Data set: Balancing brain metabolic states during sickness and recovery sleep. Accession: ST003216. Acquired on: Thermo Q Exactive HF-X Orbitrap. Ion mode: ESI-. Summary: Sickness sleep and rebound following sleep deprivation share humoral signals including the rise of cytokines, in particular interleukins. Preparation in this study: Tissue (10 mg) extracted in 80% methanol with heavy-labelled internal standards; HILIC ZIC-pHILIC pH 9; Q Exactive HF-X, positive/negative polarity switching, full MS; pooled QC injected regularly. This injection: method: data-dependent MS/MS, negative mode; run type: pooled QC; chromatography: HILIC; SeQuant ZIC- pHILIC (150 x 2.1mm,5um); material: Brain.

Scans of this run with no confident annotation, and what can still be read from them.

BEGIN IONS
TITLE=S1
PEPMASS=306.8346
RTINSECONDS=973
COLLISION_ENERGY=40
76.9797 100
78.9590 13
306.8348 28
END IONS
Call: Likely inorganic or metal-containing ion.

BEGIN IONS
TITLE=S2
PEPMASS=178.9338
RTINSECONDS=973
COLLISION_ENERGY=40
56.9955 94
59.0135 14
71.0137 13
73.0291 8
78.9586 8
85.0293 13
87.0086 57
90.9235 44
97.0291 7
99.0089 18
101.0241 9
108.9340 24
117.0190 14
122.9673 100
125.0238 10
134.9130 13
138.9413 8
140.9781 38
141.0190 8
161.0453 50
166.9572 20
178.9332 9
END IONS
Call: Likely inorganic or metal-containing ion.

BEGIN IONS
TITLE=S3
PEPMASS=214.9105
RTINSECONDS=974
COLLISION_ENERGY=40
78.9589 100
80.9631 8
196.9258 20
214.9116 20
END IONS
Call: Likely inorganic or metal-containing ion.

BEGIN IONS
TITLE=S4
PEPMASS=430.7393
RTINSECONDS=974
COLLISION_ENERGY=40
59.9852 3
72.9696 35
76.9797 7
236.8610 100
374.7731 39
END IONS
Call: Likely inorganic or metal-containing ion.

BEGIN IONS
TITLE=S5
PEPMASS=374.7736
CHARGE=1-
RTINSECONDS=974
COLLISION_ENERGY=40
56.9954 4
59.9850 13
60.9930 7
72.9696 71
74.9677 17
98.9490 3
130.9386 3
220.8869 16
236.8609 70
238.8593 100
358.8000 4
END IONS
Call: Likely inorganic or metal-containing ion.

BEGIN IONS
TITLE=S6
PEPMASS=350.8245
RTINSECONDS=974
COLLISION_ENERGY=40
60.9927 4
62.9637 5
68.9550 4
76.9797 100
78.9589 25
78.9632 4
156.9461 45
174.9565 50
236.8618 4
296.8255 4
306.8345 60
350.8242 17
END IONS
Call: Likely inorganic or metal-containing ion.

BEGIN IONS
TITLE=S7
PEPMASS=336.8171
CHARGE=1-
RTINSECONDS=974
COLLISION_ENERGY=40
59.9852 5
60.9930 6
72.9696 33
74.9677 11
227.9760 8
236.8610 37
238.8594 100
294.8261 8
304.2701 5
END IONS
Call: Likely inorganic or metal-containing ion.

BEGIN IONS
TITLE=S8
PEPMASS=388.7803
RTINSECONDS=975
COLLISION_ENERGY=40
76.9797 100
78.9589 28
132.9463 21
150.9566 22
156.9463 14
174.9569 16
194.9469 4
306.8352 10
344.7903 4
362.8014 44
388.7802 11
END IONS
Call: Likely inorganic or metal-containing ion.

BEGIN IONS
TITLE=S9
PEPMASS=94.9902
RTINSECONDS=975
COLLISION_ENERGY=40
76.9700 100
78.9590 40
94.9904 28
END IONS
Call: Ion formula probably CH4O3P-. Some main peaks are unassigned, so the spectrum may be mixed. The spectrum may be mixed.

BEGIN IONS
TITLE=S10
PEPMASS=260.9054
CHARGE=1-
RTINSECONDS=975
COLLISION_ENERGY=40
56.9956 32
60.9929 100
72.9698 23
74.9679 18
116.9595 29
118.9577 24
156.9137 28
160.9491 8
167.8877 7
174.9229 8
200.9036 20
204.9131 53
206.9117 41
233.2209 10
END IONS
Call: Likely inorganic or metal-containing ion.

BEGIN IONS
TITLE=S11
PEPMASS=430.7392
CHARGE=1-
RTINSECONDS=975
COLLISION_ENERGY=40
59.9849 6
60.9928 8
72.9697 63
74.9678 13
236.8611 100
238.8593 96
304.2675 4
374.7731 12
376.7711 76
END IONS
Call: Likely inorganic or metal-containing ion.

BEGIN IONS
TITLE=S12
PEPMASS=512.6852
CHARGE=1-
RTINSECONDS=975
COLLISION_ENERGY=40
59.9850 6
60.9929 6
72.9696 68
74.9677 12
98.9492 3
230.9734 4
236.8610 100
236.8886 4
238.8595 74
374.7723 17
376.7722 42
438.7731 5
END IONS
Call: Likely inorganic or metal-containing ion.

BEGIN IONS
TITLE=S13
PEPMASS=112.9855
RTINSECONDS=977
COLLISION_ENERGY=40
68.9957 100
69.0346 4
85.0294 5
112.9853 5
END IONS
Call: [M-H]- of C2HF3O2; a weak lead is Trifluoroacetic acid, O=C(O)C(F)(F)F or something close to it. Likely class: Carboxylic acids and derivatives. The spectrum may be mixed.
Peak assignments: m/z 112.9853 precursor | m/z 68.9957 CF3-
Candidates for C2HF3O2 [M-H]-, with the chance of each: Trifluoroacetic acid, O=C(O)C(F)(F)F: 0.49 | something else: 0.51

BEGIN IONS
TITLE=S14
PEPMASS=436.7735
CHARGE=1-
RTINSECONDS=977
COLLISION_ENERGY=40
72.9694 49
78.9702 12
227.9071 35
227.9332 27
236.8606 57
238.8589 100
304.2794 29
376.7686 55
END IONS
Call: Likely inorganic or metal-containing ion.

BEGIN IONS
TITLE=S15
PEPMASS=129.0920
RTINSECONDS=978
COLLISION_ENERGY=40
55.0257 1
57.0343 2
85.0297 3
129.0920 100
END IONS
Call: Ion C7H13O2-, likely [M-H]- of C7H14O2; structure open.
Peak assignments: m/z 129.0920 precursor | m/z 85.0297 C4H5O2- | m/z 57.0343 C3H5O-
Candidates for C7H14O2 [M-H]-, with the chance of each: 2,2,4-trimethylcyclobutane-1,1-diol, CC1CC(C)(C)C1(O)O: 0.08 | 4-methylhex-5-ene-2,4-diol, C=CC(C)(O)CC(C)O: 0.04 | something else: 0.88

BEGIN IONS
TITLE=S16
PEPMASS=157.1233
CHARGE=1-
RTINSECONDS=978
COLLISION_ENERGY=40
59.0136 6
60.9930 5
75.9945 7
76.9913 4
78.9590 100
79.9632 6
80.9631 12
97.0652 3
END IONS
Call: Ion formula probably C9H17O2-. Some main peaks are unassigned, so the spectrum may be mixed. The spectrum may be mixed.

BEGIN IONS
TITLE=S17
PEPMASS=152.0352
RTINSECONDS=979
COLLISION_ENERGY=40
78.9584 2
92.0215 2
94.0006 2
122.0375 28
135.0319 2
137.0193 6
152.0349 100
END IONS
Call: Ion C7H6NO3-, likely [M-H]- of C7H7NO3; structure open.

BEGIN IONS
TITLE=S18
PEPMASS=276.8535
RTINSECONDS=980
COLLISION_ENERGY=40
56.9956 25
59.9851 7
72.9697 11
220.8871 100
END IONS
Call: Likely inorganic or metal-containing ion.

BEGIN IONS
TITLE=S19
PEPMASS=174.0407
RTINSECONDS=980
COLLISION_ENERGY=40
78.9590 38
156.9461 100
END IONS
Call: Ion formula probably C6H8NO5-. Some main peaks are unassigned, so the spectrum may be mixed.

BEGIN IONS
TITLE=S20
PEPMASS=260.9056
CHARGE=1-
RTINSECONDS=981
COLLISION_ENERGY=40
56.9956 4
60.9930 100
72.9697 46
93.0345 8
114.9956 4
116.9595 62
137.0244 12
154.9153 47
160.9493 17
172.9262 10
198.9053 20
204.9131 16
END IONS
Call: Likely inorganic or metal-containing ion.

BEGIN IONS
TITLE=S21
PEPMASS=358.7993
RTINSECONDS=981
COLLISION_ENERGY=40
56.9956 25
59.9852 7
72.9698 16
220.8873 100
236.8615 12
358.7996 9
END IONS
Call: Likely inorganic or metal-containing ion.

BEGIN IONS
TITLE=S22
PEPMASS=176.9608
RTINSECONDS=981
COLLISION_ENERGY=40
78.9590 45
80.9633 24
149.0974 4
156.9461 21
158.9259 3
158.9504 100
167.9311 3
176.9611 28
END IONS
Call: Likely inorganic or metal-containing ion.
